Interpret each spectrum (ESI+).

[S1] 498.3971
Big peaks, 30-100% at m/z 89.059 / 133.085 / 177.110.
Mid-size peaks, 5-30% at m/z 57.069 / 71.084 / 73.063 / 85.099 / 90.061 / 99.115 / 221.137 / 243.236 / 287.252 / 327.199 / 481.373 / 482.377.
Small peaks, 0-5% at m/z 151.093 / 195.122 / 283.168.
[M+NH4]+ of C25H52O8; a weak lead is CCCCCCCCCCCOCCOCCOCCOCCOCCOCCOCCO or something close to it. It comes off at 2.5 min.
Chance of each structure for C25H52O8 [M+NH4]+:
  CCCCCCCCCCCOCCOCCOCCOCCOCCOCCOCCO: 52%
  something else: 48%
Peaks:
  m/z 57.069 C4H9+
  m/z 71.084 C5H11+
  m/z 73.063 C4H9O+
  m/z 89.059 C4H9O2+
  m/z 99.115 C7H15+
  m/z 133.085 C6H13O3+
  m/z 177.110 C8H17O4+
  m/z 195.122 C8H19O5+
  m/z 221.137 C10H21O5+
  m/z 327.199 C14H31O8+
  m/z 481.373 C25H53O8+ (loss of NH3)

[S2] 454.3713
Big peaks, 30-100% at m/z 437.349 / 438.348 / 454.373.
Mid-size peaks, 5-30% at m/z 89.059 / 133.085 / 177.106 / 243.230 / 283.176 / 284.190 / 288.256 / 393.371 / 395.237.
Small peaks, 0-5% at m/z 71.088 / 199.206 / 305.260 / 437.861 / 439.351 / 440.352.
Likely formula C23H48O7 ([M+NH4]+, ion C23H52NO7+). This scan alone may not settle the call. It comes off at 2.5 min.
Chance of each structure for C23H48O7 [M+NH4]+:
  CCCCCCCCCCCOCCOCCOCCOCCOCCOCCO: 19%
  something else: 81%
Peaks:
  m/z 89.059 C4H9O2+
  m/z 133.085 C6H13O3+
  m/z 243.230 C15H31O2+
  m/z 283.176 C12H27O7+
  m/z 437.349 C23H49O7+ (loss of NH3)
  m/z 454.373 C23H52NO7+ (precursor)

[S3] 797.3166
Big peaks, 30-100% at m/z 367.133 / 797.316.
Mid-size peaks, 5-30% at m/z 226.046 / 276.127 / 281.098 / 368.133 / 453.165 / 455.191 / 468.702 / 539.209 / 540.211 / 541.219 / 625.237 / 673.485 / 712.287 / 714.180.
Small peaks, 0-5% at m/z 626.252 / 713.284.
Likely formula C36H54O18 ([M+Na]+, ion C36H54NaO18+). Class: Carboxylic acids and derivatives. This scan alone may not settle the call. It comes off at 2.5 min.
Chance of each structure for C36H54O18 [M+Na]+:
  CC1CC(=O)OC(C)CC(=O)OC(C)CC(=O)OC(C)CC(=O)OC(C)CC(=O)OC(C)CC(=O)OC(C)CC(=O)OC(C)CC(=O)OC(C)CC(=O)O1 (in silico): 14%
  something else: 86%
Peaks:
  m/z 541.219 C24H38NaO12+
  m/z 625.237 C26H41O17+
  m/z 797.316 C36H54NaO18+ (precursor)

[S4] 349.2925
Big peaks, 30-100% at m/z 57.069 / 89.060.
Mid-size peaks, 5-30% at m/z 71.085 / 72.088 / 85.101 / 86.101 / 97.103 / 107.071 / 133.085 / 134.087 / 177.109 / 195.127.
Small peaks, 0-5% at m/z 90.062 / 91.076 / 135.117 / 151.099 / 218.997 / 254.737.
Composition C19H41O5+; not identified further. This scan alone may not settle the call. It comes off at 2.5 min.
Peaks:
  m/z 57.069 C4H9+
  m/z 71.085 C5H11+
  m/z 85.101 C6H13+
  m/z 107.071 C4H11O3+
  m/z 135.117 C10H15+

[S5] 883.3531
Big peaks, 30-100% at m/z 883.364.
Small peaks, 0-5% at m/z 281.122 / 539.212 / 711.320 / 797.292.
Likely formula C40H60O20 ([M+Na]+, ion C40H60NaO20+). Class: Carboxylic acids and derivatives. This scan alone may not settle the call. It comes off at 2.5 min.
Chance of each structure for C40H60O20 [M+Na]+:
  CC1CC(=O)OC(C)CC(=O)OC(C)CC(=O)OC(C)CC(=O)OC(C)CC(=O)OC(C)CC(=O)OC(C)CC(=O)OC(C)CC(=O)OC(C)CC(=O)OC(C)CC(=O)O1 (in silico): 13%
  something else: 87%
Peaks:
  m/z 281.122 C11H21O8+
  m/z 883.364 C40H60NaO20+ (precursor)

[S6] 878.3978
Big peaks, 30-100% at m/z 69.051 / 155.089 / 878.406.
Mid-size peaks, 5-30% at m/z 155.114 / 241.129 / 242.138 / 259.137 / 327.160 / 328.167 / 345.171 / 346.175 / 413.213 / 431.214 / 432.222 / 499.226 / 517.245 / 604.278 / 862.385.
Likely formula C40H60O20 ([M+NH4]+, ion C40H64NO20+). This scan alone may not settle the call. It comes off at 2.6 min.
Chance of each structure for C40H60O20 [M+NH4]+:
  CC1CC(=O)OC(C)CC(=O)OC(C)CC(=O)OC(C)CC(=O)OC(C)CC(=O)OC(C)CC(=O)OC(C)CC(=O)OC(C)CC(=O)OC(C)CC(=O)OC(C)CC(=O)O1 (in silico): 14%
  something else: 86%
Peaks:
  m/z 241.129 C9H21O7+
  m/z 242.138 C12H20NO4+
  m/z 327.160 C20H23O4+
  m/z 328.167 C23H22NO+
  m/z 432.222 C20H34NO9+
  m/z 604.278 C24H46NO16+
  m/z 878.406 C40H64NO20+ (precursor)

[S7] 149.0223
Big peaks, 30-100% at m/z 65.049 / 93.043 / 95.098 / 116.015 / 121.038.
Best ion formula, uncertain: C8H5O3+. This scan alone may not settle the call. It comes off at 2.6 min.

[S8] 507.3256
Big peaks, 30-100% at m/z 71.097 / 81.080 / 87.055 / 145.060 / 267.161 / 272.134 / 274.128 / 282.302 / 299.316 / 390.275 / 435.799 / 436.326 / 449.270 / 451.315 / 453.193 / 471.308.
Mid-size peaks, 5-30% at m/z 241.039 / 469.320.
Best ion formula, uncertain: C27H48NaO7+. This ion alone may not settle the call. It comes off at 2.6 min.

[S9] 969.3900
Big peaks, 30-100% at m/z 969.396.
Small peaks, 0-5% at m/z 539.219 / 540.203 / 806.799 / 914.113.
Likely formula C44H66O22 ([M+Na]+, ion C44H66NaO22+). This scan alone may not settle the call. It comes off at 2.6 min.
Chance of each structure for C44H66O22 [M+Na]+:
  CC1CC(=O)OC(C)CC(=O)OC(C)CC(=O)OC(C)CC(=O)OC(C)CC(=O)OC(C)CC(=O)OC(C)CC(=O)OC(C)CC(=O)OC(C)CC(=O)OC(C)CC(=O)OC(C)CC(=O)O1 (in silico): 13%
  something else: 87%

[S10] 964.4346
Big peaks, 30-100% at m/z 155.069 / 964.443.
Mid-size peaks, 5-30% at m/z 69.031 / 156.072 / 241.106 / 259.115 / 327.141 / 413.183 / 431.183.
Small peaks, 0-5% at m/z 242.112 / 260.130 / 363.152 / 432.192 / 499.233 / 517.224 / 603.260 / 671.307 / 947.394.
Likely formula C44H66O22 ([M+NH4]+, ion C44H70NO22+). This ion alone may not settle the call. It comes off at 2.6 min.
Peaks:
  m/z 155.069 C8H11O3+
  m/z 241.106 C12H17O5+
  m/z 259.115 C12H19O6+
  m/z 327.141 C16H23O7+
  m/z 431.183 C27H27O5+
  m/z 603.260 C28H43O14+
  m/z 671.307 C29H51O17+
  m/z 964.443 C44H70NO22+ (precursor)

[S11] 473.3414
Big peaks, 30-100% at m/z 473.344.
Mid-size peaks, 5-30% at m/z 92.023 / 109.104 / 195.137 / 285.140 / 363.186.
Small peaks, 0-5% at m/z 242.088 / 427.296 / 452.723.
Composition C24H50NaO7+; not identified further. This ion alone may not settle the call. It comes off at 2.6 min.

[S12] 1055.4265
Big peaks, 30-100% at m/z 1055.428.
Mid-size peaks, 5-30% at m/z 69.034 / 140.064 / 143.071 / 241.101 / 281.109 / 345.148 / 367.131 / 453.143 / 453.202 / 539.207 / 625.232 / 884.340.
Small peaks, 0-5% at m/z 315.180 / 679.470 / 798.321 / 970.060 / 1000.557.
Best ion formula, uncertain: C48H72NaO24+. This scan alone may not settle the call. It comes off at 2.6 min.
Peaks:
  m/z 69.034 C4H5O+
  m/z 143.071 C7H11O3+
  m/z 241.101 C19H13+
  m/z 315.180 C16H27O6+
  m/z 1055.428 C48H72NaO24+ (precursor)

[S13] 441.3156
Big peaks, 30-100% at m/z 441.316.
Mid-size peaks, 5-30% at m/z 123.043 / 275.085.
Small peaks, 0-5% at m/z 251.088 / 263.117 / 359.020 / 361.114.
Likely siloxane background ion. This scan alone may not settle the call. It comes off at 2.8 min.

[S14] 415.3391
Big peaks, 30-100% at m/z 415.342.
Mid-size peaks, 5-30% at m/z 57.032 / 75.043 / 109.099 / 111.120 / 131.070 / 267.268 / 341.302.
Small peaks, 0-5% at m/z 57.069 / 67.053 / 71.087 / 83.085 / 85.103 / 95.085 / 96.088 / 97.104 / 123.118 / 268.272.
Likely formula C24H46O5 ([M+H]+, ion C24H47O5+). Class: Glycerolipids. It comes off at 2.8 min.
Chance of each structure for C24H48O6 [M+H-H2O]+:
  3-(2,3-Dihydroxypropoxy)-2-hydroxypropyl stearate, CCCCCCCCCCCCCCCCCC(=O)OCC(O)COCC(O)CO: 11%
  [2-(2,3-dihydroxypropoxy)-3-hydroxypropyl] octadecanoate, CCCCCCCCCCCCCCCCCC(=O)OCC(CO)OCC(O)CO: 3%
  something else: 86%
Peaks:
  m/z 57.032 C3H5O+
  m/z 57.069 C4H9+
  m/z 67.053 C5H7+
  m/z 75.043 C3H7O2+
  m/z 83.085 C6H11+
  m/z 95.085 C7H11+
  m/z 109.099 C8H13+
  m/z 131.070 C6H11O3+
  m/z 267.268 C18H35O+
  m/z 341.302 C21H41O3+ (loss of C3H6O2)
  m/z 415.342 C24H47O5+ (precursor)

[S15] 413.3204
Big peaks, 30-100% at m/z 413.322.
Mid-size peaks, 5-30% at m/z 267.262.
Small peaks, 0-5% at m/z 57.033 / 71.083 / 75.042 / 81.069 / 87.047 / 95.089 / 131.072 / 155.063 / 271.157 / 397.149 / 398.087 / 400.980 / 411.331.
Best ion formula, uncertain: C24H45O5+. This scan alone may not settle the call. It comes off at 2.9 min.

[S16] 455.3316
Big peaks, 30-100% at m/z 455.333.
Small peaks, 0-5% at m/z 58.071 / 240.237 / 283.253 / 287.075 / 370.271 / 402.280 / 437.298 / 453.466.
Best ion formula, uncertain: C24H48NaO6+. This scan alone may not settle the call. It comes off at 2.9 min.

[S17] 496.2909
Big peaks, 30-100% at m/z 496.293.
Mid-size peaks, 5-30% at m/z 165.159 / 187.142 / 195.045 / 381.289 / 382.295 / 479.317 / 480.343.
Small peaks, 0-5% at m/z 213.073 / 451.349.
Best ion formula, uncertain: C28H44NNaO3P+. This ion alone may not settle the call. It comes off at 3.0 min.

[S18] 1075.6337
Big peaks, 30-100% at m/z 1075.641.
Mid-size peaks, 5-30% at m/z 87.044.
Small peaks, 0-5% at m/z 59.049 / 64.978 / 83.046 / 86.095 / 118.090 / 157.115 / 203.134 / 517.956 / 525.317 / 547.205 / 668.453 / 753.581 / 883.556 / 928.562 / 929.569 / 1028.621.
Losses from the precursor: C6H10O4 to 929.569. Low-mass fragments fit 87.044 C4H7O2+, 86.095 C5H12N+, 59.049 C3H7O+. No confident formula. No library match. It comes off at 3.0 min.

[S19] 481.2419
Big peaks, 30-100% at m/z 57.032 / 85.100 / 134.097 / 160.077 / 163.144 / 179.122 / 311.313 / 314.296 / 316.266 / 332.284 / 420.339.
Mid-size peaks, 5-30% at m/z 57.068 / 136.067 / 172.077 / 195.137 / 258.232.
Low-mass fragments fit 85.100 C6H13+, 57.068 C4H9+, 57.032 C3H5O+. No confident formula. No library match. It comes off at 3.0 min.

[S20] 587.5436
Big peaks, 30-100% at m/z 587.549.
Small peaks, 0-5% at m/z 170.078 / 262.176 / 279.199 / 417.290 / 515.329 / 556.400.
Composition C36H72N2NaO2+; not identified further. This ion alone may not settle the call. It comes off at 3.1 min.

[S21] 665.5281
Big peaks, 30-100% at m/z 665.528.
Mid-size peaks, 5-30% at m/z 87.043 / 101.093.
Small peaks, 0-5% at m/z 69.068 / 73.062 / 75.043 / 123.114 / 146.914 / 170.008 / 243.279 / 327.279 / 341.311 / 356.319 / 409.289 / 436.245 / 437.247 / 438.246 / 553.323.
Low-mass fragments fit 170.008 C6H4NO5+, 87.043 C4H7O2+, 75.043 C3H7O2+, 69.068 C5H9+. No confident formula. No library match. It comes off at 3.1 min.

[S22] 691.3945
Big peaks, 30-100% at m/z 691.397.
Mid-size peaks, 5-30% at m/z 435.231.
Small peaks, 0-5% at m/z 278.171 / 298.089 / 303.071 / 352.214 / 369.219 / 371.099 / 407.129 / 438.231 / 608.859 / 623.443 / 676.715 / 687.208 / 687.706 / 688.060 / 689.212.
Best ion formula, uncertain: C40H60KO7+. This ion alone may not settle the call. It comes off at 3.3 min.
Peaks:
  m/z 371.099 C22H20KO3+
  m/z 435.231 C26H36KO3+
  m/z 691.397 C40H60KO7+ (precursor)

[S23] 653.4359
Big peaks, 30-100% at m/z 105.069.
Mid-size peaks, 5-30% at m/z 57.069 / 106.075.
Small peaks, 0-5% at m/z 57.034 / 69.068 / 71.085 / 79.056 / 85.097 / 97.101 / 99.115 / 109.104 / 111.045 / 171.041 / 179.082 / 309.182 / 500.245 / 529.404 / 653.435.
Best ion formula, uncertain: C40H61O7+. This ion alone may not settle the call. It comes off at 3.3 min.
Peaks:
  m/z 57.069 C4H9+
  m/z 105.069 C8H9+
  m/z 653.435 C40H61O7+ (precursor)

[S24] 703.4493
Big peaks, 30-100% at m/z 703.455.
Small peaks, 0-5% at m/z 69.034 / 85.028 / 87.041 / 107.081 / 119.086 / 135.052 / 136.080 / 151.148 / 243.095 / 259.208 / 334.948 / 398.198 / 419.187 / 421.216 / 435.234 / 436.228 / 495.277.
Best ion formula, uncertain: C42H64NaO7+. This scan alone may not settle the call. It comes off at 3.3 min.

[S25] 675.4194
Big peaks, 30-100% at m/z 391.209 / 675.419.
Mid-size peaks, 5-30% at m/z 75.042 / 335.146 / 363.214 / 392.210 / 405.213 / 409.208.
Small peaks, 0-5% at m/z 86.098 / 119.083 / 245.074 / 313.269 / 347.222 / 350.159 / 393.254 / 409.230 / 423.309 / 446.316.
Best ion formula, uncertain: C40H60NaO7+. This scan alone may not settle the call. It comes off at 3.3 min.

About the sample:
Species: Antarctic bacteria
Mass spectrometer: Agilent QTOF
Project: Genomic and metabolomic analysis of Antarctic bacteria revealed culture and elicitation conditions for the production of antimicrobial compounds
Keywords: Metabolome, Antarctic, Bacteria
Repository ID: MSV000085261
